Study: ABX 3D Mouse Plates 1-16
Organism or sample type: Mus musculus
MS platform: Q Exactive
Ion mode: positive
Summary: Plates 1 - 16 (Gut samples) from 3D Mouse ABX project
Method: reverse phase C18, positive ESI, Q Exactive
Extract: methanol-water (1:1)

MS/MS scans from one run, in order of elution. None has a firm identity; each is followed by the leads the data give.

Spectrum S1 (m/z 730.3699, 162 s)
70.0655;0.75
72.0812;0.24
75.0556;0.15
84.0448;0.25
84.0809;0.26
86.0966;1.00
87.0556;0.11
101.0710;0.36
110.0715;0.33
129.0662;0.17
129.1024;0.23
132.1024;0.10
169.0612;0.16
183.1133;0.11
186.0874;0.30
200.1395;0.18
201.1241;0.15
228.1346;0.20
Low-mass fragments fit 129.0662 C5H9N2O2+, 110.0715 C5H8N3+, 101.0710 C4H9N2O+, 86.0966 C5H12N+, 84.0809 C5H10N+, 84.0448 C4H6NO+, 72.0812 C4H10N+, 70.0655 C4H8N+. Possible markers: 110.0715 (histidine immonium), 86.0966 (leucine or isoleucine immonium), 84.0809 (lysine or pipecolate immonium). Formula candidates: C41H52N3O9+, score 0.08. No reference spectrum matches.

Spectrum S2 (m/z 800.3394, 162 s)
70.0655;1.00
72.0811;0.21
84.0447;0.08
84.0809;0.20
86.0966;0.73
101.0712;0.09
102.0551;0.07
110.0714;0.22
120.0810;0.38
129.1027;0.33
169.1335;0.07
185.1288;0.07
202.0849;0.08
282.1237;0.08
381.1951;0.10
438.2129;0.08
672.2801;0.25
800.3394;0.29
Low-mass fragments fit 120.0810 C8H10N+, 110.0714 C5H8N3+, 101.0712 C4H9N2O+, 86.0966 C5H12N+, 84.0809 C5H10N+, 84.0447 C4H6NO+, 72.0811 C4H10N+, 70.0655 C4H8N+. Possible markers: 120.0810 (phenylalanine immonium), 110.0714 (histidine immonium), 86.0966 (leucine or isoleucine immonium). No formula scored well. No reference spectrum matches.

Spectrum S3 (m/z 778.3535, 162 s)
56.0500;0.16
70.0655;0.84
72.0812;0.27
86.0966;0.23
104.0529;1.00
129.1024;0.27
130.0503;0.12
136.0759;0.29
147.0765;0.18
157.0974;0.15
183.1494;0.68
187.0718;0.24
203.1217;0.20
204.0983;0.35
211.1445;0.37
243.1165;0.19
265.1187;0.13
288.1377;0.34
Low-mass fragments fit 157.0974 C7H13N2O2+, 147.0765 C5H11N2O3+, 136.0759 C8H10NO+, 130.0503 C5H8NO3+, 86.0966 C5H12N+, 72.0812 C4H10N+, 70.0655 C4H8N+, 56.0500 C3H6N+. Possible markers: 136.0759 (tyrosine immonium), 86.0966 (leucine or isoleucine immonium), 70.0655 (proline immonium). No formula scored well. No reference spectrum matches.

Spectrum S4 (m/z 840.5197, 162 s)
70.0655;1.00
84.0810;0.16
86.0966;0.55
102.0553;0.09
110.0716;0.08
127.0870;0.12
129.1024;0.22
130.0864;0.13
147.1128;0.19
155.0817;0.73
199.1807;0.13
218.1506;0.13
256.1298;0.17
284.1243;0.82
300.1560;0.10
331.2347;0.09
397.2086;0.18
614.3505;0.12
Assigned ions: 284.1243 C12H18N3O5+, 155.0817 C7H11N2O2+, 86.0966 C5H12N+, 70.0655 C4H8N+. C39H70N9O11+; most likely C39H69N9O11 as [M+H]+. No structure assigned.

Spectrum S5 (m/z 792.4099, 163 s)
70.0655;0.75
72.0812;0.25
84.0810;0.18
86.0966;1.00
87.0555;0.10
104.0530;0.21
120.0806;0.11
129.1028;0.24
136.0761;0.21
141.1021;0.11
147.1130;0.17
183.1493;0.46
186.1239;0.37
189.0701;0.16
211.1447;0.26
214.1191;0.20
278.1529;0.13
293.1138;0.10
Main product ions: 186.1239 C8H16N3O2+, 183.1493 C10H19N2O+, 86.0966 C5H12N+, 70.0655 C4H8N+. Ion formula probably C33H62N9O9S2+.

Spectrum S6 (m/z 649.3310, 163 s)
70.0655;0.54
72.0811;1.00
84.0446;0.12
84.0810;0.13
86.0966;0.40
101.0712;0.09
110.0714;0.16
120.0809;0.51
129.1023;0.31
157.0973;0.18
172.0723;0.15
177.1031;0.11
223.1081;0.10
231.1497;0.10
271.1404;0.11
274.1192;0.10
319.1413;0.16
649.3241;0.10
Fragments: 120.0809 C8H10N+, 86.0966 C5H12N+, 72.0811 C4H10N+, 70.0655 C4H8N+. C29H45N8O9+; most likely C29H44N8O9 as [M+H]+. No structure assigned.

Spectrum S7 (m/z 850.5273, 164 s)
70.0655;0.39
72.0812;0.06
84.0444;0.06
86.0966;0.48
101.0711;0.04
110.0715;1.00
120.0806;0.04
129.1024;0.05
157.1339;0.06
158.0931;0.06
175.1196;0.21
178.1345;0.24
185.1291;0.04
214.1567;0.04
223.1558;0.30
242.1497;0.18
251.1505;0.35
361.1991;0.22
Low-mass fragments fit 157.1339 C8H17N2O+, 110.0715 C5H8N3+, 86.0966 C5H12N+, 84.0444 C4H6NO+, 72.0812 C4H10N+, 70.0655 C4H8N+. Possible markers: 110.0715 (histidine immonium), 86.0966 (leucine or isoleucine immonium), 70.0655 (proline immonium). No formula scored well. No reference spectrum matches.

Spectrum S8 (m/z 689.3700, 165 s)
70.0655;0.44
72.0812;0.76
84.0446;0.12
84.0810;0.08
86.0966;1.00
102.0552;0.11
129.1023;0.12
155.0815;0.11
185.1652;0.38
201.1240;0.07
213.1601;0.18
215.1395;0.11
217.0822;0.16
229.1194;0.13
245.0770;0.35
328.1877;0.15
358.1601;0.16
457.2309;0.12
Assigned ions: 245.0770 C9H13N2O6+, 213.1601 C11H21N2O2+, 185.1652 C10H21N2O+, 86.0966 C5H12N+, 72.0812 C4H10N+, 70.0655 C4H8N+. Ion formula probably C30H53N6O12+.

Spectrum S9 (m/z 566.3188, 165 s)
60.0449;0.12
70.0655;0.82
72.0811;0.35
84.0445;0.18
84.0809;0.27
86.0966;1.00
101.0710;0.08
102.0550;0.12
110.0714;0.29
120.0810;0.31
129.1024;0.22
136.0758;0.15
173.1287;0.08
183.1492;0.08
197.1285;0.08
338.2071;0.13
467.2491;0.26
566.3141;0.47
C25H45N5NaO8+; most likely C25H45N5O8 as [M+Na]+. No structure assigned. This ion alone may not settle the call.

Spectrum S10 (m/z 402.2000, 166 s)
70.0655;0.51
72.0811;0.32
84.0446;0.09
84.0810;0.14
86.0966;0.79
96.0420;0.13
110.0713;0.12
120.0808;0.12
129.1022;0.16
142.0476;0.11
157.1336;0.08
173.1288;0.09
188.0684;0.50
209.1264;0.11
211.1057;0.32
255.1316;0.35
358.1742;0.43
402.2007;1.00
Low-mass fragments fit 173.1288 C8H17N2O2+, 120.0808 C8H10N+, 110.0713 C5H8N3+, 86.0966 C5H12N+, 84.0810 C5H10N+, 84.0446 C4H6NO+, 72.0811 C4H10N+, 70.0655 C4H8N+. Possible markers: 120.0808 (phenylalanine immonium), 110.0713 (histidine immonium), 86.0966 (leucine or isoleucine immonium). Formula candidates: C19H29N3NaO5+, score 0.11. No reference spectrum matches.

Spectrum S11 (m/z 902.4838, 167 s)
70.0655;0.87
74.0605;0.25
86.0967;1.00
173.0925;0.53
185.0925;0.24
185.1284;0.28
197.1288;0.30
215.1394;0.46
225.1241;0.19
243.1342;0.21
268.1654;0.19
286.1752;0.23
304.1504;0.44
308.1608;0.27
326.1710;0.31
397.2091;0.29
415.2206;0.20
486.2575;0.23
Main product ions: 215.1394 C10H19N2O3+, 173.0925 C7H13N2O3+, 86.0967 C5H12N+, 70.0655 C4H8N+. Ion formula probably C39H68N9O15+.

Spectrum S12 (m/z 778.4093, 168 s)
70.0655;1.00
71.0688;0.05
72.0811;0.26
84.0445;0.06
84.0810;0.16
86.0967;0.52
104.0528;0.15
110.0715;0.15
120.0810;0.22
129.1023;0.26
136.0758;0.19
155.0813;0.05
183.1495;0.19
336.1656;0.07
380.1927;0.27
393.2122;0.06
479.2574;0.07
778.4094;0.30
Ion formula probably C35H56N9O11+. This ion alone may not settle the call.

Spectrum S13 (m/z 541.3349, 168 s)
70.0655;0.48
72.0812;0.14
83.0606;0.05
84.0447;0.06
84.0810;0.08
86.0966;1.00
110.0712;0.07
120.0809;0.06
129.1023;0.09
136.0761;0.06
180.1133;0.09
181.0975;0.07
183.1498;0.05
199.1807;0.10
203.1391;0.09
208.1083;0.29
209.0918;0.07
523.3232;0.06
C25H45N6O7+; most likely C25H44N6O7 as [M+H]+. No structure assigned. A better scan would help confirm this.

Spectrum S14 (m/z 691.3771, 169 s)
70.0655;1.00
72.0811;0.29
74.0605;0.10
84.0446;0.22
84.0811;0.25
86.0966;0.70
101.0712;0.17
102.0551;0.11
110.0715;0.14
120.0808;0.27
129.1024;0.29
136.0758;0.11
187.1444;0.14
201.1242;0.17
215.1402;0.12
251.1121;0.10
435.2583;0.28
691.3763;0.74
Low-mass fragments fit 120.0808 C8H10N+, 110.0715 C5H8N3+, 101.0712 C4H9N2O+, 86.0966 C5H12N+, 84.0811 C5H10N+, 84.0446 C4H6NO+, 72.0811 C4H10N+, 70.0655 C4H8N+. Possible markers: 120.0808 (phenylalanine immonium), 86.0966 (leucine or isoleucine immonium), 84.0811 (lysine or pipecolate immonium). No formula scored well. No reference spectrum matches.

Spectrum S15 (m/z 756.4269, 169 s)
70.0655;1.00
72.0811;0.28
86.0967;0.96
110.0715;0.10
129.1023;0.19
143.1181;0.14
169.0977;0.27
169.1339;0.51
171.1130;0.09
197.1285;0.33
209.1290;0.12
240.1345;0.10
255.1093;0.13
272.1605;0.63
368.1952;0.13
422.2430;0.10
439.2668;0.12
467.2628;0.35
Low-mass fragments fit 171.1130 C8H15N2O2+, 169.1339 C9H17N2O+, 169.0977 C8H13N2O2+, 143.1181 C7H15N2O+, 110.0715 C5H8N3+, 86.0967 C5H12N+, 72.0811 C4H10N+, 70.0655 C4H8N+. Possible markers: 86.0967 (leucine or isoleucine immonium), 70.0655 (proline immonium). Formula candidates: C37H62N3O13+, score 0.14. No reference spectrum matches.
